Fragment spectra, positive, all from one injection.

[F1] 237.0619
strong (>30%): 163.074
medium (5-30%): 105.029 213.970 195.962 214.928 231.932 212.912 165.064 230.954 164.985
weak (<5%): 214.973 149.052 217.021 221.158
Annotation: Formula candidates: C9H9N4O4+, score 0.47. Retention time: 58 s.

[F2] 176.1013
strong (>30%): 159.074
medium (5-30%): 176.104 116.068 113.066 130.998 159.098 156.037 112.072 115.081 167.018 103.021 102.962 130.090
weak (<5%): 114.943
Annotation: [M+H]+ of C6H13N3O3, probably Citrulline, NC(=O)NCCCC(N)C(=O)O. This scan alone may not settle the call. Retention time: 17 s.
Ranked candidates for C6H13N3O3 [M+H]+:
  Citrulline, NC(=O)NCCCC(N)C(=O)O (0.81)
  not listed (0.19)
Fragment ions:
  m/z 176.104 C6H14N3O3+ precursor
  m/z 159.074 C6H11N2O3+ (loss of NH3)
  m/z 116.068 C5H10NO2+ (loss of CH4N2O)

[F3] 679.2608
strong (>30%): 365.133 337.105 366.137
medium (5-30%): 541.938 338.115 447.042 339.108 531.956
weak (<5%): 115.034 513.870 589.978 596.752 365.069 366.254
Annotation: Formula candidates: C33H43O15+, score 0.35. Retention time: 42 s.

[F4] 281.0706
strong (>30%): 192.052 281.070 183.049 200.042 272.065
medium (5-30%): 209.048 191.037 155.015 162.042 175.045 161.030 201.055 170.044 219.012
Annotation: Formula candidates: C11H13N4O3S+, score 0.40. Retention time: 15 s.

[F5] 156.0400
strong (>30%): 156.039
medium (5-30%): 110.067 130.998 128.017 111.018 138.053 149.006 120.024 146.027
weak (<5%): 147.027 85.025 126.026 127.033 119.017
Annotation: Best ion formula, uncertain: C5H6N3O3+. The call may need more than this one scan. Retention time: 14 s.

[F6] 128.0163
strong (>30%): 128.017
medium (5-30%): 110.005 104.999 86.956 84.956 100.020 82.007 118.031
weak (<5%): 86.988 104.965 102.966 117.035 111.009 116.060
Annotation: [M+H]+ of C5H5NOS; best candidate, uncertain: Pyrithione, On1ccccc1=S. Retention time: 12 s.

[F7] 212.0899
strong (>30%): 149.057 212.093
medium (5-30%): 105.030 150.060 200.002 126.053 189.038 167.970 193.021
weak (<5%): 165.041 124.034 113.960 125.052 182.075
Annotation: C10H14NO4+; most likely C10H10O4 as [M+NH4]+. No structure assigned. Retention time: 34 s.
Ranked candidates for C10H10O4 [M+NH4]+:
  2-formyloxyethyl benzoate, O=COCCOC(=O)c1ccccc1 (in silico) (0.19)
  not listed (0.81)
Fragment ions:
  m/z 212.093 C10H14NO4+ precursor
  m/z 149.057 C9H9O2+ (loss of CH5NO2)

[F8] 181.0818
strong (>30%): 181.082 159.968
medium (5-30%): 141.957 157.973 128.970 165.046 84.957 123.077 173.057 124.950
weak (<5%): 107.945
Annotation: Likely inorganic or metal-containing ion. This scan alone may not settle the call. Retention time: 100 s.

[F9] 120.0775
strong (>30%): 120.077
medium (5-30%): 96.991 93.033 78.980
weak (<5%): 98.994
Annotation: Best ion formula, uncertain: C3H10N3O2+. This scan alone may not settle the call. Retention time: 37 s.

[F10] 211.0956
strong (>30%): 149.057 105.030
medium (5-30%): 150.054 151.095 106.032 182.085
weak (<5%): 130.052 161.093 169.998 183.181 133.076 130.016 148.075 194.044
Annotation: Ion formula C11H15O4+; adduct and structure open. This scan alone may not settle the call. Much of the strong signal is not assigned to this ion. Retention time: 28 s.

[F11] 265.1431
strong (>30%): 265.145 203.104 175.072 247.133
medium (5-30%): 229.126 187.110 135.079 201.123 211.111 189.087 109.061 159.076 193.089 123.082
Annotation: Ion formula C15H21O4+; adduct and structure open. Retention time: 129 s.

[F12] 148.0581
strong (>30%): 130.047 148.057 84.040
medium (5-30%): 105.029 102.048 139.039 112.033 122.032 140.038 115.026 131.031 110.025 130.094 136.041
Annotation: Best ion formula, uncertain: C3H11NNaO4+. This ion alone may not settle the call. Retention time: 17 s.

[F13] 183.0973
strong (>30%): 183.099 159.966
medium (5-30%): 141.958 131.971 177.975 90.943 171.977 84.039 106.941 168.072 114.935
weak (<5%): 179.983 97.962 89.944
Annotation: Likely inorganic or metal-containing ion. This scan alone may not settle the call. Retention time: 84 s.

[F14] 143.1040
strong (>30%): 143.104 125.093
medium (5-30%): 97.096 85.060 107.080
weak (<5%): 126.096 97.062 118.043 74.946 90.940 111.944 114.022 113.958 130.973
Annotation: Best ion formula, uncertain: C6H16NaO2+. This ion alone may not settle the call. Retention time: 88 s.

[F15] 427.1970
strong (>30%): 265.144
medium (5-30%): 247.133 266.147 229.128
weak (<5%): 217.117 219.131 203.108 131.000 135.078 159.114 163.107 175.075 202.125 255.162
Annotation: C21H31O9+; most likely C21H30O9 as [M+H]+. No structure assigned. This scan alone may not settle the call. Retention time: 129 s.
Fragment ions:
  m/z 265.144 C15H21O4+ (loss of C6H10O5)
  m/z 247.133 C15H19O3+ (loss of C6H12O6)
  m/z 203.108 C13H15O2+
  m/z 135.078 C9H11O+

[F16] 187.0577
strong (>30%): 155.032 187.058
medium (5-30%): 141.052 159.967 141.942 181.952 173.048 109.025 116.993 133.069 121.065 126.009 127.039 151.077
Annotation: Best ion formula, uncertain: C6H12NaO5+. Retention time: 130 s.
Fragment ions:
  m/z 187.058 C6H12NaO5+ precursor
  m/z 155.032 C5H8NaO4+ (loss of CH4O)
  m/z 141.052 C5H10NaO3+ (loss of CH2O2)
  m/z 127.039 C6H7O3+ (loss of H5NaO2)
  m/z 109.025 C4H6NaO2+ (loss of C2H6O3)

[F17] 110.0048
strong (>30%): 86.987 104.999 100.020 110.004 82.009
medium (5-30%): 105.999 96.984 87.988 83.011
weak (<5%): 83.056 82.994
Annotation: Best ion formula, uncertain: C5H4NS+. This ion alone may not settle the call. Much of the strong signal is not assigned to this ion. Retention time: 13 s.

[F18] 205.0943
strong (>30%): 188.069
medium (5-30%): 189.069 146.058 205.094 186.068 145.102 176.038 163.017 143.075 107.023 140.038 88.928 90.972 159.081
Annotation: Formula candidates: C9H12F3N2+, score 0.23. Retention time: 80 s.

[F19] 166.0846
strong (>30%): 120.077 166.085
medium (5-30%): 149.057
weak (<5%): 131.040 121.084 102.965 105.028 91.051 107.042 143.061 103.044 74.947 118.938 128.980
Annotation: Best ion formula, uncertain: C9H12NO2+. This scan alone may not settle the call. Retention time: 36 s.

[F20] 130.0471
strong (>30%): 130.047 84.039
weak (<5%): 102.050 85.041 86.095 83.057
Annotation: Ion formula C3H9NNaO3+; adduct and structure open. This scan alone may not settle the call. Retention time: 21 s.

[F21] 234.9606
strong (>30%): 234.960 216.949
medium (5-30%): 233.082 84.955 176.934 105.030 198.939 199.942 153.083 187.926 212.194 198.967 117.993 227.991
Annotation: Best ion formula, uncertain: C7H8BrO4+. This scan alone may not settle the call. Retention time: 13 s.

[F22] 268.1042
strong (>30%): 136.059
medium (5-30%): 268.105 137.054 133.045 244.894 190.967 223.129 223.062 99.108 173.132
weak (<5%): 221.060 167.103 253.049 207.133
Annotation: C10H14N5O4+; most likely C10H13N5O4 as [M+H]+. No structure assigned. Retention time: 24 s.

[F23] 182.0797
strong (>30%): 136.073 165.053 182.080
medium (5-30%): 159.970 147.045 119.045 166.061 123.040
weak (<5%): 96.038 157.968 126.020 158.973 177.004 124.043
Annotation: Ion formula C9H12NO3+; adduct and structure open. This scan alone may not settle the call. Retention time: 22 s.

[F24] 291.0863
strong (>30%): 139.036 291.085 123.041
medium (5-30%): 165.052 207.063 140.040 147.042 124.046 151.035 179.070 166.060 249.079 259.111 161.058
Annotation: Ion formula C15H15O6+; adduct and structure open. This scan alone may not settle the call. Much of the strong signal is not assigned to this ion. Retention time: 125 s.

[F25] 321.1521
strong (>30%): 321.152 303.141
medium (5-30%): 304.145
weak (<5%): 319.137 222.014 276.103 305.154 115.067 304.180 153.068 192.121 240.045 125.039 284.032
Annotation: Losses from the precursor: H2O to 303.141. Retention time: 124 s.

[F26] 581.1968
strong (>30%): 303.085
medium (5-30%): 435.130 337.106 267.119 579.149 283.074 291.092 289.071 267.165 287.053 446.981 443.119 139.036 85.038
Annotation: Fragments with one fitting formula: 85.038 C3H5N2O+. Retention time: 122 s.

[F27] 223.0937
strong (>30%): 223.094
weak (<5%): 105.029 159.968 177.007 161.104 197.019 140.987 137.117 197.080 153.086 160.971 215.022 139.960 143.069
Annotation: Best ion formula, uncertain: C10H16NaO4+. This scan alone may not settle the call. Retention time: 127 s.

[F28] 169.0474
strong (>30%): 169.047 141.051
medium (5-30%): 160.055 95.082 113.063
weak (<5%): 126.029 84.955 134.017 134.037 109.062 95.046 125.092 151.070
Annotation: Best ion formula, uncertain: C6H10NaO4+. This scan alone may not settle the call. Retention time: 126 s.
Fragment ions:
  m/z 169.047 C6H10NaO4+ precursor
  m/z 141.051 C5H10NaO3+ (loss of CO)
  m/z 95.046 C4H8NaO+ (loss of C2H2O3)

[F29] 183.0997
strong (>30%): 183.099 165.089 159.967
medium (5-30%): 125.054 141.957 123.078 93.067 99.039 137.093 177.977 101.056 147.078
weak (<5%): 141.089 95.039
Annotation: Ion formula C10H15O3+; adduct and structure open. This scan alone may not settle the call. Retention time: 127 s.

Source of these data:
Organism or sample type: Homo sapiens
Instrument: maXis
Material: skin
Clinical group: healthy
Project: DrugMetabolism
Tags: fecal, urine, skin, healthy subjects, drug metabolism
